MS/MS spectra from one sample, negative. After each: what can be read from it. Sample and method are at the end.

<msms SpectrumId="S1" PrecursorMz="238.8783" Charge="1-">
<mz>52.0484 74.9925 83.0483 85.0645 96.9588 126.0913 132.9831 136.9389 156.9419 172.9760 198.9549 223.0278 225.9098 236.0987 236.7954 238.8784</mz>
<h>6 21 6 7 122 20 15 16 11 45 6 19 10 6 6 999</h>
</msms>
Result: Reads as inorganic or metal-containing ion. Observed at 15.3 min. Collision energy 35.

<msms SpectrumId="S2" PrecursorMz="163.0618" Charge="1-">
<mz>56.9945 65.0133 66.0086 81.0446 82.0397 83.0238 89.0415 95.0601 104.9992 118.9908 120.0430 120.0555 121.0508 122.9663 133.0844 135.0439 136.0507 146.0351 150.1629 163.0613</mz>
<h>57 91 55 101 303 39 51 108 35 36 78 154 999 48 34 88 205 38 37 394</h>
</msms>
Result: Mass differences fit HCN to 136.0507, C2H2O to 121.0508, HNCO to 120.0555. Observed at 15.6 min. Collision energy 35.

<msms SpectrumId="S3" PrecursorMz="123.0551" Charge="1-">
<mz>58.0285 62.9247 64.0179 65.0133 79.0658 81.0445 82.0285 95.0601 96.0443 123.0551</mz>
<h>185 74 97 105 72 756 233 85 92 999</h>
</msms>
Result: Mass differences fit HCN to 96.0443, CO to 95.0601, C2H2O to 81.0445. Observed at 15.2 min. Collision energy 35.

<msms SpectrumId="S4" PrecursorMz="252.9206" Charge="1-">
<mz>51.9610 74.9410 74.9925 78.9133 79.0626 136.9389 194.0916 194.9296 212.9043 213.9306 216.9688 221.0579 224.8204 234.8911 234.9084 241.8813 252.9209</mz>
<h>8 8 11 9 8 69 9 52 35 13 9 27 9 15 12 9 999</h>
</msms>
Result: Reads as inorganic or metal-containing ion. Observed at 15.5 min. Collision energy 35.

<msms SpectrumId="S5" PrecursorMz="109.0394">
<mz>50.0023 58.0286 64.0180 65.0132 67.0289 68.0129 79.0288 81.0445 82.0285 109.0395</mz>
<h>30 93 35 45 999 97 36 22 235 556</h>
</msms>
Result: Mass differences fit HCN to 82.0285, C2H2O to 67.0289. Observed at 15.1 min. Collision energy 35.

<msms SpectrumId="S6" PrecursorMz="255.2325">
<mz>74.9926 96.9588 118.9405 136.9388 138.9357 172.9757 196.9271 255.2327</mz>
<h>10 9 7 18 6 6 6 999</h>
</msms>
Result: Ion formula probably C16H31O2-. A better scan would help confirm this. Observed at 15.5 min. Collision energy 35.

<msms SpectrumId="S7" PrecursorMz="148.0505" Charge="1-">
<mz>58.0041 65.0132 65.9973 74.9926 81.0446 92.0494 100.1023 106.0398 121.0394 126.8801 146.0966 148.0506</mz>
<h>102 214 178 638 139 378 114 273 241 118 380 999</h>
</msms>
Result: Mass differences fit HCN to 121.0394, C2H2O to 106.0398. Observed at 15.1 min. Collision energy 35.

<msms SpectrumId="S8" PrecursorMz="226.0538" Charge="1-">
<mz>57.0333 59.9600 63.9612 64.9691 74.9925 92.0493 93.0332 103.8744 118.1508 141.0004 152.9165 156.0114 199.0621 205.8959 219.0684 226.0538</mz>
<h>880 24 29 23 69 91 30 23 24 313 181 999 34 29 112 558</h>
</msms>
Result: Ion formula probably C10H12NO3S-. The call may need more than this one scan. Observed at 15.5 min. Collision energy 35.

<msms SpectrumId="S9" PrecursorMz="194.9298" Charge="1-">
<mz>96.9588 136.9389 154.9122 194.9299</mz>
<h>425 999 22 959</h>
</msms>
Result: Reads as inorganic or metal-containing ion. Observed at 15.4 min. Collision energy 35.

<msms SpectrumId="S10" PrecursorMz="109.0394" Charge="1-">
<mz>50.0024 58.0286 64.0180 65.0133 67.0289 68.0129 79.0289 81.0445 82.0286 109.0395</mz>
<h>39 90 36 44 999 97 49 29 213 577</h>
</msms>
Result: Mass differences fit HCN to 82.0286, C2H2O to 67.0289. Observed at 15.5 min. Collision energy 35.

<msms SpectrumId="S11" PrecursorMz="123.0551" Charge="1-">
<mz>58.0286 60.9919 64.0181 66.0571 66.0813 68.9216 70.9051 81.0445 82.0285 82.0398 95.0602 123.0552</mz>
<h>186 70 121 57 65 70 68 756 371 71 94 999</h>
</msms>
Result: Mass differences fit CO to 95.0602, C2H2O to 81.0445. Observed at 15.6 min. Collision energy 35.

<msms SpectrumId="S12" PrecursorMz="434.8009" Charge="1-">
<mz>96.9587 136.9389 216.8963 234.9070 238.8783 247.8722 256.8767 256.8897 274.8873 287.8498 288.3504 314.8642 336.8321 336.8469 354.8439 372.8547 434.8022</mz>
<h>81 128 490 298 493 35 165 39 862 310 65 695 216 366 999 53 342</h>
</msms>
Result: Reads as inorganic or metal-containing ion. Observed at 15.2 min. Collision energy 35.

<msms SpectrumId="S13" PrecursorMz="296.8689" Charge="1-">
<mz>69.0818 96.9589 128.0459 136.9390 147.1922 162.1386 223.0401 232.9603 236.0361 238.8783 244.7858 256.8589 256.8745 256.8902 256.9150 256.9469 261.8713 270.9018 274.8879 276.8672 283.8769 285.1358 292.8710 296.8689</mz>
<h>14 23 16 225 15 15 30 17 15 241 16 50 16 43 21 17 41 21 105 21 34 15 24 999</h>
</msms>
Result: Reads as inorganic or metal-containing ion. Observed at 15.4 min. Collision energy 35.

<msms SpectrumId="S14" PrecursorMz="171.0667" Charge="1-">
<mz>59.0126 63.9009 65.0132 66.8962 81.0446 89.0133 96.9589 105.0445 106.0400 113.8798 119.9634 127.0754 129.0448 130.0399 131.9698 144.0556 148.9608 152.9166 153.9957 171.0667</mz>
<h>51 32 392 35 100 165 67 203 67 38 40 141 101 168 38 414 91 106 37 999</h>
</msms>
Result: Mass differences fit HCN to 144.0556. Ion formula probably C9H7N4-. Possibly formed in the source. Observed at 15.3 min. Collision energy 35.

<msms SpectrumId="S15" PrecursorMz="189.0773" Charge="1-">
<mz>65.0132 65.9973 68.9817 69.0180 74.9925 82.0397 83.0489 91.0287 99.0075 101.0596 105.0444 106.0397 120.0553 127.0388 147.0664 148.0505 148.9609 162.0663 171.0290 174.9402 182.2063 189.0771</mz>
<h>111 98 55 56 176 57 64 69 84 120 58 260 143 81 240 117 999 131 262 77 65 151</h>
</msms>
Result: Mass differences fit HCN to 162.0663, C2H2O to 147.0664. Observed at 15.2 min. Collision energy 35.

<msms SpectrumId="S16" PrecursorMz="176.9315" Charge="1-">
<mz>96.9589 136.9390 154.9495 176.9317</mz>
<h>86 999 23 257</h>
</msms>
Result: Reads as inorganic or metal-containing ion. Observed at 15.5 min. Collision energy 35.

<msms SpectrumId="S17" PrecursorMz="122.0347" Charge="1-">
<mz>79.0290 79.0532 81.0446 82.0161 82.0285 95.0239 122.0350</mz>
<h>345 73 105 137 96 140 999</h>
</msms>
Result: Mass differences fit HCN to 95.0239, HNCO to 79.0290. Observed at 15.4 min. Collision energy 35.

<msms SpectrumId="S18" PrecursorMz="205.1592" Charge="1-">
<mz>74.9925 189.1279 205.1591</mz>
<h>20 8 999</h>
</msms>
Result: Ion formula probably C14H21O-. A better scan would help confirm this. Observed at 15.3 min. Collision energy 35.

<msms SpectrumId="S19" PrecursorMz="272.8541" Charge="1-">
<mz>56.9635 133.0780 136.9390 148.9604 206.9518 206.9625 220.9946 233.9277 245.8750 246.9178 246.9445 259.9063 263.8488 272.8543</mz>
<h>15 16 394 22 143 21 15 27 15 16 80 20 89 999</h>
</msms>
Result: Reads as inorganic or metal-containing ion. Observed at 15.3 min. Collision energy 35.

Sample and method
Acquired on: Q Exactive
Preparation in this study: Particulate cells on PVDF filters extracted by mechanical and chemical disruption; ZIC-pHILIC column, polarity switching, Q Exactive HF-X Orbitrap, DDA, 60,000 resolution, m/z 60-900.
Material: marine particulate matter on filter
Time: 6 hours
Treatment: 13C7,15N-labelled homarine
Latitude and longitude as deposited: 48.15 N, 123.01 W
Setting: Puget Sound seawater, 8 m depth, summer
Method: HILIC negative mode DDA
Dose: 90 nM
Study: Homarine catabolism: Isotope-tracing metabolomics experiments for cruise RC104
